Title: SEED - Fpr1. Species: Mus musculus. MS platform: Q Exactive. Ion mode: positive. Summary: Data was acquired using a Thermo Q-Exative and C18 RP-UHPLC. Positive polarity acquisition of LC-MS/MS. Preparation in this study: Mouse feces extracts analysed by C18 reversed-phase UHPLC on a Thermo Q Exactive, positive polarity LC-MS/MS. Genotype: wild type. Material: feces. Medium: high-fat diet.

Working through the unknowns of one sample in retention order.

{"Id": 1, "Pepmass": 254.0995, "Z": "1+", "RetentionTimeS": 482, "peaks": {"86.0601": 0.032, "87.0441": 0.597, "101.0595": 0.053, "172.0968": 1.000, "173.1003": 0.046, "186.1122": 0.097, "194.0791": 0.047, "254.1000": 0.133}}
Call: Tentatively 2-[acetyl(2-acetyloxyethyl)amino]ethyl acetate, CC(=O)OCCN(CCOC(C)=O)C(C)=O (C10H17NO5, [M+Na]+). Likely class: Carboxylic acids and derivatives.
Peak assignments: m/z 254.1000 C10H17NNaO5+ precursor; m/z 194.0791 C8H13NNaO3+ loss of C2H4O2; m/z 186.1122 C9H16NO3+ loss of CHNaO2; m/z 172.0968 C8H14NO3+ loss of C2H3NaO2; m/z 101.0595 C5H9O2+; m/z 87.0441 C4H7O2+
Structure candidates for C10H17NO5 [M+Na]+, most likely first: 0.65 2-[acetyl(2-acetyloxyethyl)amino]ethyl acetate, CC(=O)OCCN(CCOC(C)=O)C(C)=O; 0.35 not listed

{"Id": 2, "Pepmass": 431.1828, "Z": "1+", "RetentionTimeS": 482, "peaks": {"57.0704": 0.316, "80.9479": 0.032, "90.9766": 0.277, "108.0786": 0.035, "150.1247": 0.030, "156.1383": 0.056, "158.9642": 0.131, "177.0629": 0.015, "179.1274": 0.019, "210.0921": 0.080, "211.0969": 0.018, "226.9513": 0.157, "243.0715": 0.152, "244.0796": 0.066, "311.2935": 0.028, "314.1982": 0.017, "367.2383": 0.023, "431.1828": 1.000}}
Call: Tentatively S-(dibutylcarbamoyldisulfanyl) N,N-dibutylcarbamothioate, CCCCN(CCCC)C(=O)SSSC(=O)N(CCCC)CCCC (C18H36N2O2S3, [M+Na]+). Another ion of the same compound would help confirm this.
Peak assignments: m/z 431.1828 C18H36N2NaO2S3+ precursor; m/z 367.2383 C18H36N2NaO2S+ loss of S2; m/z 314.1982 C17H32NS2+; m/z 244.0796 C9H19NNaOS2+; m/z 156.1383 C9H18NO+; m/z 150.1247 C8H17NNa+; m/z 108.0786 C5H11NNa+; m/z 57.0704 C4H9+

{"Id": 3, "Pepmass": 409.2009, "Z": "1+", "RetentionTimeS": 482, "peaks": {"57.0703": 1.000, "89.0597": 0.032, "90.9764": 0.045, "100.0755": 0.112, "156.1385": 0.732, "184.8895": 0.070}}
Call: Tentatively S-(dibutylcarbamoyldisulfanyl) N,N-dibutylcarbamothioate, CCCCN(CCCC)C(=O)SSSC(=O)N(CCCC)CCCC (C18H36N2O2S3, [M+H]+).
Peak assignments: m/z 156.1385 C9H18NO+; m/z 100.0755 C5H10NO+; m/z 57.0703 C4H9+
Structure candidates for C18H36N2O2S3 [M+H]+, most likely first: 0.65 S-(dibutylcarbamoyldisulfanyl) N,N-dibutylcarbamothioate, CCCCN(CCCC)C(=O)SSSC(=O)N(CCCC)CCCC; 0.35 not listed

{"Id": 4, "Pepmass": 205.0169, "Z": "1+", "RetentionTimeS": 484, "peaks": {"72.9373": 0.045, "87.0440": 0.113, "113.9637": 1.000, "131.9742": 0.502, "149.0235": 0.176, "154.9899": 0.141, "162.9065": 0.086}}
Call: Likely inorganic or metal-containing ion.

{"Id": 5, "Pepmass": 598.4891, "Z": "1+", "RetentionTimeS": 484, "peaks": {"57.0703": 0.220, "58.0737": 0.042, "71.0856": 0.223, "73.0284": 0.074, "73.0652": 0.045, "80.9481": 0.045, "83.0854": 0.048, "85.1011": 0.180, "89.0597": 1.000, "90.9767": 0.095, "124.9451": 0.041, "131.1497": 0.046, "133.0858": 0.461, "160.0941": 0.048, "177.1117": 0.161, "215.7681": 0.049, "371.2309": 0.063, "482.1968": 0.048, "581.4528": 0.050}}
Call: Tentatively CCCCCCCCCCCCCCCOCCOCCOCCOCCOCCOCCOCCOCCO or a related isomer (C31H64O9, [M+NH4]+). Likely class: Organooxygen compounds.
Peak assignments: m/z 85.1011 C6H13+; m/z 83.0854 C6H11+; m/z 73.0652 C4H9O+; m/z 73.0284 C3H5O2+; m/z 71.0856 C5H11+; m/z 57.0703 C4H9+
Structure candidates for C31H64O9 [M+NH4]+, most likely first: 0.63 CCCCCCCCCCCCCCCOCCOCCOCCOCCOCCOCCOCCOCCO; 0.37 not listed

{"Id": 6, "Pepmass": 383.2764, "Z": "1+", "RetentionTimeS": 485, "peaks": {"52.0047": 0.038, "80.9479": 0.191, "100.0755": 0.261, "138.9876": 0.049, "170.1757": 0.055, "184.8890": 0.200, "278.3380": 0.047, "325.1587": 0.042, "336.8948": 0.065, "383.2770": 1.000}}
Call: The ion is C20H40NaO5+. Another ion of the same compound would help confirm this.

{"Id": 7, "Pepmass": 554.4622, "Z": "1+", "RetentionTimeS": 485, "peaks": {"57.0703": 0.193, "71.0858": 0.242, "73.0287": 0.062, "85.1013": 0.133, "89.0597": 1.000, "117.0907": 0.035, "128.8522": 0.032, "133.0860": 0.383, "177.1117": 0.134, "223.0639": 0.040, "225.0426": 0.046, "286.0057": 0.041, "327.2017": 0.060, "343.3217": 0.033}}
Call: Tentatively CCCCCCCCCCCCCCCOCCOCCOCCOCCOCCOCCOCCO or a related isomer (C29H60O8, [M+NH4]+).
Peak assignments: m/z 327.2017 C14H31O8+; m/z 85.1013 C6H13+; m/z 73.0287 C3H5O2+; m/z 71.0858 C5H11+; m/z 57.0703 C4H9+
Structure candidates for C29H60O8 [M+NH4]+, most likely first: 0.63 CCCCCCCCCCCCCCCOCCOCCOCCOCCOCCOCCOCCO; 0.37 not listed

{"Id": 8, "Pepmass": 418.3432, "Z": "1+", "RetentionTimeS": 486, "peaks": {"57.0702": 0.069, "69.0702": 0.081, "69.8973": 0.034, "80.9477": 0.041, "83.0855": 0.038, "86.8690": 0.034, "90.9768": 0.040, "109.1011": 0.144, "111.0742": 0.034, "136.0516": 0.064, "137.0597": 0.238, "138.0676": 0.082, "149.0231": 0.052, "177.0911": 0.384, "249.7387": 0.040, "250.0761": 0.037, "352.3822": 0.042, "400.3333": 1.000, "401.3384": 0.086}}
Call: Mass differences fit H2O to 400.3333. Candidate ion formulas, none certain: C25H44N3O2+ 0.83. If right, neutral C25H43N3O2, [M+H]+. Assuming C25H44N3O2+: assigned ions: 400.3333 C25H42N3O+, 177.0911 C11H13O2+, 137.0597 C8H9O2+, 109.1011 C8H13+, 69.0702 C5H9+, 57.0702 C4H9+. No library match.

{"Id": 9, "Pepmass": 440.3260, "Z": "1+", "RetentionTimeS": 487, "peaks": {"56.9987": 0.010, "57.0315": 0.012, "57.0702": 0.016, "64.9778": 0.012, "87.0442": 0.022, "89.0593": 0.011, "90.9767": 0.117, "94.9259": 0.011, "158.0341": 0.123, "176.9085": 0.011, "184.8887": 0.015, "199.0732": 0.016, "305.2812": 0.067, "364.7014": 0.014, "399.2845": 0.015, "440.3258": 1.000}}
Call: Small ions: 89.0593 C4H9O2+, 87.0442 C4H7O2+, 57.0702 C4H9+. No formula scored well. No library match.

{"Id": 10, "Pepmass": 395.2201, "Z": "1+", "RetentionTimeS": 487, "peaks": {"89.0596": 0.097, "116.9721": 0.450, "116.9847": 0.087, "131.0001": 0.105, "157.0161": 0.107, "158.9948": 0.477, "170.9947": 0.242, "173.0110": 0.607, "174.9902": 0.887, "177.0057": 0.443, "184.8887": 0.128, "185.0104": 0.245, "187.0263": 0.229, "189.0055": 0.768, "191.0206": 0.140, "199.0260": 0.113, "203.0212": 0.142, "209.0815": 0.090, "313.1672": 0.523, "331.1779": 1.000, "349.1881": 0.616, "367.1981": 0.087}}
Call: Small ions: 89.0596 C4H9O2+. No formula scored well. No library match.

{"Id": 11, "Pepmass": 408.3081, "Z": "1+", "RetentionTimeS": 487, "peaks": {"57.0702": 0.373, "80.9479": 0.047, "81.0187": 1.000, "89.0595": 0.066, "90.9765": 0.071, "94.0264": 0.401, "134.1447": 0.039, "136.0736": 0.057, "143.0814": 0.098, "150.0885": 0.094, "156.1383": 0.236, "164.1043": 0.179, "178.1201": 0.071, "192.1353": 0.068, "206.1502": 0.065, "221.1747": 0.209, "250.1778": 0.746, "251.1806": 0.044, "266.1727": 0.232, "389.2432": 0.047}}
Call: Small ions: 156.1383 C9H18NO+, 143.0814 C6H11N2O2+, 89.0595 C4H9O2+, 57.0702 C4H9+. No formula scored well. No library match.

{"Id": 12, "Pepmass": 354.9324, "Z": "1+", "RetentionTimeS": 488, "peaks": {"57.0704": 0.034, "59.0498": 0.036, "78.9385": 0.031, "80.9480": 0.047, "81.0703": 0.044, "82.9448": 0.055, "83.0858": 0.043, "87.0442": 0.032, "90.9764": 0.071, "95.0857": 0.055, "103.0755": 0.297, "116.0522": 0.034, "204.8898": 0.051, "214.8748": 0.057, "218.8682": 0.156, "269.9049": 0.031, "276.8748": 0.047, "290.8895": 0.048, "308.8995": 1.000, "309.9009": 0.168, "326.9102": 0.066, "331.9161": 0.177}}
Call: Likely inorganic or metal-containing ion.

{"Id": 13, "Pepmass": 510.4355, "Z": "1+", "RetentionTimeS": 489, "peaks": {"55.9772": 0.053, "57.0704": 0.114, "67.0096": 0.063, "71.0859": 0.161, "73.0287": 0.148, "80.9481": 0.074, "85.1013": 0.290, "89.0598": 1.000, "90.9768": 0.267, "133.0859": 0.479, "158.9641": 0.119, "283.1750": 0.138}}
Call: Tentatively CCCCCCCCCCCCCCCOCCOCCOCCOCCOCCOCCO or a related isomer (C27H56O7, [M+NH4]+). Likely class: Organooxygen compounds.
Peak assignments: m/z 283.1750 C12H27O7+; m/z 85.1013 C6H13+; m/z 73.0287 C3H5O2+; m/z 71.0859 C5H11+; m/z 57.0704 C4H9+
Structure candidates for C27H56O7 [M+NH4]+, most likely first: 0.63 CCCCCCCCCCCCCCCOCCOCCOCCOCCOCCOCCO; 0.37 not listed

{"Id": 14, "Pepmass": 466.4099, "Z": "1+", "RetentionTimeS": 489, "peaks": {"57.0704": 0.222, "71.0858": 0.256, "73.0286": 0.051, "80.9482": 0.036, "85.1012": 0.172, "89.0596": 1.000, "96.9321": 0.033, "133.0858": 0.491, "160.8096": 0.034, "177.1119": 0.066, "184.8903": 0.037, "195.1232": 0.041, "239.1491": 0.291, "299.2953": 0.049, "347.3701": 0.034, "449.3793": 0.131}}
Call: Tentatively CCCCCCCCCCCCCCCOCCOCCOCCOCCOCCO or a related isomer (C25H52O6, [M+NH4]+).
Peak assignments: m/z 239.1491 C10H23O6+; m/z 195.1232 C8H19O5+; m/z 85.1012 C6H13+; m/z 73.0286 C3H5O2+; m/z 71.0858 C5H11+; m/z 57.0704 C4H9+
Structure candidates for C25H52O6 [M+NH4]+, most likely first: 0.58 CCCCCCCCCCCCCCCOCCOCCOCCOCCOCCO; 0.42 not listed

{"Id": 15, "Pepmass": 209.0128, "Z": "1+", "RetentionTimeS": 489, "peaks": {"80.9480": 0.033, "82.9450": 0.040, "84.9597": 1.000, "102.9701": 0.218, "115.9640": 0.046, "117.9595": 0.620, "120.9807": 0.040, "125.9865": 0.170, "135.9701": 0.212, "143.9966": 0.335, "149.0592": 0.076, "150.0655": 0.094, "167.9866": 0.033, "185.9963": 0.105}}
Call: Likely inorganic or metal-containing ion.
